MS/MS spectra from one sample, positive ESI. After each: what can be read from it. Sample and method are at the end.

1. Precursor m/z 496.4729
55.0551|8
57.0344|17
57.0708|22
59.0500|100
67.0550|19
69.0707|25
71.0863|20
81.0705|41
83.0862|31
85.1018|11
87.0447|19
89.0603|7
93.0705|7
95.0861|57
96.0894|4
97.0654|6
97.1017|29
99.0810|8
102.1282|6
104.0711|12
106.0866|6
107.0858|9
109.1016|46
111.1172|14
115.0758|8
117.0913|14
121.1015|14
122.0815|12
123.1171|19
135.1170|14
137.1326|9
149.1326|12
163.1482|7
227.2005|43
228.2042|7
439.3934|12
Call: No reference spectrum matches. No confident formula. Small ions: 163.1482 C12H19+, 149.1326 C11H17+, 137.1326 C10H17+, 135.1170 C10H15+, 123.1171 C9H15+, 122.0815 C4H12NO3+, 121.1015 C9H13+, 117.0913 C6H13O2+, 115.0758 C6H11O2+, 111.1172 C8H15+, 109.1016 C8H13+, 107.0858 C8H11+, 106.0866 C4H12NO2+, 104.0711 C4H10NO2+, 102.1282 C6H16N+, 99.0810 C6H11O+, 97.1017 C7H13+, 97.0654 C6H9O+, 95.0861 C7H11+, 93.0705 C7H9+, 89.0603 C4H9O2+, 87.0447 C4H7O2+, 85.1018 C6H13+, 83.0862 C6H11+, 81.0705 C6H9+, 71.0863 C5H11+, 69.0707 C5H9+, 67.0550 C5H7+, 59.0500 C3H7O+, 57.0708 C4H9+, 57.0344 C3H5O+, 55.0551 C4H7+. Retention 2966 s.

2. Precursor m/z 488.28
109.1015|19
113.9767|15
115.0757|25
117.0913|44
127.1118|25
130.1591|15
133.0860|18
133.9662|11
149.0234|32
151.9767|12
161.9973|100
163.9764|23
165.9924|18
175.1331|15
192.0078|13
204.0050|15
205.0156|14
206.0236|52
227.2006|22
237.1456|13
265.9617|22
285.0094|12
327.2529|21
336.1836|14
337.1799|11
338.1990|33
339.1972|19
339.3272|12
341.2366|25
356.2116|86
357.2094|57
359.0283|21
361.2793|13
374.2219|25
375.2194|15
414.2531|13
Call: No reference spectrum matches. No confident formula. Small ions: 130.1591 C8H20N+, 117.0913 C6H13O2+, 115.0757 C6H11O2+, 109.1015 C8H13+. Retention 2970 s.

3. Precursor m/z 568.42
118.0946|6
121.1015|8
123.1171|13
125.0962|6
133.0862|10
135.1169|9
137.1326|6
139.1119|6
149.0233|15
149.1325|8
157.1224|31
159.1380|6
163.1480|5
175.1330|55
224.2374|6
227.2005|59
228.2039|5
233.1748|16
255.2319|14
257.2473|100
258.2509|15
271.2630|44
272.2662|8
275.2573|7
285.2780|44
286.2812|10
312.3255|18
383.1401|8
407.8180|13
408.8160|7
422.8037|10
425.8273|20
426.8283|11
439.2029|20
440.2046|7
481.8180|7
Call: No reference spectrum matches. No confident formula. Small ions: 149.1325 C11H17+, 137.1326 C10H17+, 135.1169 C10H15+, 123.1171 C9H15+, 121.1015 C9H13+. Retention 2967 s.

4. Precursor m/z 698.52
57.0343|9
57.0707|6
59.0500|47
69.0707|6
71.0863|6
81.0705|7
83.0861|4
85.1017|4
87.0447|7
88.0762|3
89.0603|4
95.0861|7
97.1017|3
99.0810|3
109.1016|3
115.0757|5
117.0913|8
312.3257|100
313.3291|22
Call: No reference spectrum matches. No confident formula. Small ions: 117.0913 C6H13O2+, 95.0861 C7H11+, 87.0447 C4H7O2+, 81.0705 C6H9+, 71.0863 C5H11+, 69.0707 C5H9+, 59.0500 C3H7O+, 57.0707 C4H9+, 57.0343 C3H5O+. Retention 2970 s.

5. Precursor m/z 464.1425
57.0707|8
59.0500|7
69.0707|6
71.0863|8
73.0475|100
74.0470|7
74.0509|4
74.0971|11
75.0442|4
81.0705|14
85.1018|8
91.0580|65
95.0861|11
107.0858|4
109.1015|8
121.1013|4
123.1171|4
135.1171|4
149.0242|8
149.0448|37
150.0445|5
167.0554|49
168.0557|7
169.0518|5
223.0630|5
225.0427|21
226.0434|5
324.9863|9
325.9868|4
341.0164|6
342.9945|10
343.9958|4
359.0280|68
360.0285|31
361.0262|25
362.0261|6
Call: Likely siloxane background ion. Confidence 0.95. Retention 2973 s.

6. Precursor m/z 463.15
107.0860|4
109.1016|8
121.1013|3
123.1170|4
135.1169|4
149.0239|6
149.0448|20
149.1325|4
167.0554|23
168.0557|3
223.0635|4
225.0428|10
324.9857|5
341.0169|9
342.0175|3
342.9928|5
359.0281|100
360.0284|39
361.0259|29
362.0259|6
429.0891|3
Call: Likely siloxane background ion. Confidence 0.95. Retention 2972 s.

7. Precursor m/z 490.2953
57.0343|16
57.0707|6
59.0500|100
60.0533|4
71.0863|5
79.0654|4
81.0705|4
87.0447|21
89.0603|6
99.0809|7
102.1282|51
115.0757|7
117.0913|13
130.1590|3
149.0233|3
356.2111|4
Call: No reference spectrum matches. No confident formula. Small ions: 117.0913 C6H13O2+, 115.0757 C6H11O2+, 102.1282 C6H16N+, 99.0809 C6H11O+, 89.0603 C4H9O2+, 87.0447 C4H7O2+, 59.0500 C3H7O+, 57.0707 C4H9+, 57.0343 C3H5O+. Retention 2970 s.

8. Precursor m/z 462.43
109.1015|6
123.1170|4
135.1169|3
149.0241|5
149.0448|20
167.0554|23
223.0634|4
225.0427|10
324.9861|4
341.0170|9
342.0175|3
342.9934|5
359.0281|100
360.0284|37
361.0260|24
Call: Likely siloxane background ion. Confidence 0.95. Retention 2973 s.

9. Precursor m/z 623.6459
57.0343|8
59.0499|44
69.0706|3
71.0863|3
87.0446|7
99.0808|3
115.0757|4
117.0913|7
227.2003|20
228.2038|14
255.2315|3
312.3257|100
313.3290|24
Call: Possibly a dimer of the ion at 312.3257. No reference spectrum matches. No confident formula. Small ions: 117.0913 C6H13O2+, 87.0446 C4H7O2+, 59.0499 C3H7O+, 57.0343 C3H5O+. Retention 2972 s.

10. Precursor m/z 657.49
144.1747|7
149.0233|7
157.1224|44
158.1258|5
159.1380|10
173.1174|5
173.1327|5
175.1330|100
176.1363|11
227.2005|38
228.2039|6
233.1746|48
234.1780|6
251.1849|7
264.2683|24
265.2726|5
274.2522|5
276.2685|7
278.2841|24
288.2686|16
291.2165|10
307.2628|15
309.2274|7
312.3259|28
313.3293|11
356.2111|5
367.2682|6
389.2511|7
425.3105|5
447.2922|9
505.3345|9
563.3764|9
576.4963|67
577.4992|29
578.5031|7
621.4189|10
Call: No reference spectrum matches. No confident formula. Small ions: 173.1327 C13H17+, 144.1747 C9H22N+. Retention 2969 s.

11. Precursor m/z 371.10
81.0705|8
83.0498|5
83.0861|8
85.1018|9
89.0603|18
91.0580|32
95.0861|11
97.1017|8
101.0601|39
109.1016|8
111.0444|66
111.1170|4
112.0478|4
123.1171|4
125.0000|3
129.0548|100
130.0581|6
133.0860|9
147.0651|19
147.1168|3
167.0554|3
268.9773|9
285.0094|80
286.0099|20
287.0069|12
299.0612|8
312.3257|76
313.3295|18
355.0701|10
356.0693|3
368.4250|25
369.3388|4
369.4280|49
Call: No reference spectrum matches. No confident formula. Small ions: 111.0444 C6H7O2+, 109.1016 C8H13+, 101.0601 C5H9O2+, 97.1017 C7H13+, 95.0861 C7H11+, 89.0603 C4H9O2+, 85.1018 C6H13+, 83.0861 C6H11+, 81.0705 C6H9+. Often a marker: 89.0603 (polyethylene glycol unit); isomers are possible. Retention 2966 s.

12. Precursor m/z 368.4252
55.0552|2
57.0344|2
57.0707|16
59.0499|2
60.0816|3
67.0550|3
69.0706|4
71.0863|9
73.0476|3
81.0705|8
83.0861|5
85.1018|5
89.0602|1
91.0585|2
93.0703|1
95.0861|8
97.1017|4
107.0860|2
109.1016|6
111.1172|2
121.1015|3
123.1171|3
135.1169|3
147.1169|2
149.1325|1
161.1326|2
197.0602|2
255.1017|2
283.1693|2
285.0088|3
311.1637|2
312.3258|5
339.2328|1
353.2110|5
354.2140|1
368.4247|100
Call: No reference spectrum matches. No confident formula. Small ions: 161.1326 C12H17+, 149.1325 C11H17+, 147.1169 C11H15+, 135.1169 C10H15+, 123.1171 C9H15+, 121.1015 C9H13+, 111.1172 C8H15+, 109.1016 C8H13+, 107.0860 C8H11+, 97.1017 C7H13+, 95.0861 C7H11+, 93.0703 C7H9+, 89.0602 C4H9O2+, 85.1018 C6H13+, 83.0861 C6H11+, 81.0705 C6H9+, 71.0863 C5H11+, 69.0706 C5H9+, 67.0550 C5H7+, 60.0816 C3H10N+, 59.0499 C3H7O+, 57.0707 C4H9+, 57.0344 C3H5O+, 55.0552 C4H7+. Retention 2961 s.

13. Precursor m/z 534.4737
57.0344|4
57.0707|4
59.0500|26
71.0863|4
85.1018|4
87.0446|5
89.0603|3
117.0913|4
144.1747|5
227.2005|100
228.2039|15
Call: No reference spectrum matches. No confident formula. Small ions: 87.0446 C4H7O2+, 59.0500 C3H7O+. Retention 2962 s.

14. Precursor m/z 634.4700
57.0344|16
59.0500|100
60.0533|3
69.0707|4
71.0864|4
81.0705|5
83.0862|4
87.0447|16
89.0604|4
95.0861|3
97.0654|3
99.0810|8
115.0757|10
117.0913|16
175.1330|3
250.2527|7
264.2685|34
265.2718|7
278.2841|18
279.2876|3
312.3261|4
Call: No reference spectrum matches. No confident formula. Small ions: 117.0913 C6H13O2+, 115.0757 C6H11O2+, 99.0810 C6H11O+, 87.0447 C4H7O2+, 59.0500 C3H7O+, 57.0344 C3H5O+. Retention 2963 s.

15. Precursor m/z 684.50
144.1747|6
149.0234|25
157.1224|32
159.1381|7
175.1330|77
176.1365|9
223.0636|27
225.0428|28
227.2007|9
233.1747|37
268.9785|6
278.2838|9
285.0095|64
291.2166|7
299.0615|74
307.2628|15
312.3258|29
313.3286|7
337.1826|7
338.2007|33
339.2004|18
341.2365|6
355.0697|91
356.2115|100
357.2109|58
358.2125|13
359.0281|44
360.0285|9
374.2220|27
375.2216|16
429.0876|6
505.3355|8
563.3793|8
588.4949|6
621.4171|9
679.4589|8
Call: Likely siloxane background ion. This scan alone may not settle the call. Confidence 0.93. Retention 2972 s.

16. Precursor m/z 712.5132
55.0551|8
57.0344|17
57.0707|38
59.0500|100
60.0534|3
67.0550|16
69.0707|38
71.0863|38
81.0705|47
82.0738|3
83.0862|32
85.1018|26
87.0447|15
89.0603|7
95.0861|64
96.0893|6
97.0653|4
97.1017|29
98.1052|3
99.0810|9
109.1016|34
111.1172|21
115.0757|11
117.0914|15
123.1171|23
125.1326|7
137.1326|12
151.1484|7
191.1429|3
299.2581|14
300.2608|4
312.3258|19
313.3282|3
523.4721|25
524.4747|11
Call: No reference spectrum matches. No confident formula. Small ions: 151.1484 C11H19+, 137.1326 C10H17+, 125.1326 C9H17+, 123.1171 C9H15+, 117.0914 C6H13O2+, 115.0757 C6H11O2+, 111.1172 C8H15+, 109.1016 C8H13+, 99.0810 C6H11O+, 97.1017 C7H13+, 95.0861 C7H11+, 89.0603 C4H9O2+, 87.0447 C4H7O2+, 85.1018 C6H13+, 83.0862 C6H11+, 81.0705 C6H9+, 71.0863 C5H11+, 69.0707 C5H9+, 67.0550 C5H7+, 59.0500 C3H7O+, 57.0707 C4H9+, 57.0344 C3H5O+, 55.0551 C4H7+. Retention 2974 s.

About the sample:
Species: Theonella swinhoei
Instrument: Q Exactive
Study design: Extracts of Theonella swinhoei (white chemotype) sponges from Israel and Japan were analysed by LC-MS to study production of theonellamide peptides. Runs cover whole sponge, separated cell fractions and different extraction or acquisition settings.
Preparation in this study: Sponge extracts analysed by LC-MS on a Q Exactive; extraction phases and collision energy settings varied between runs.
Title: Theonella swinhoei (white chemotype)
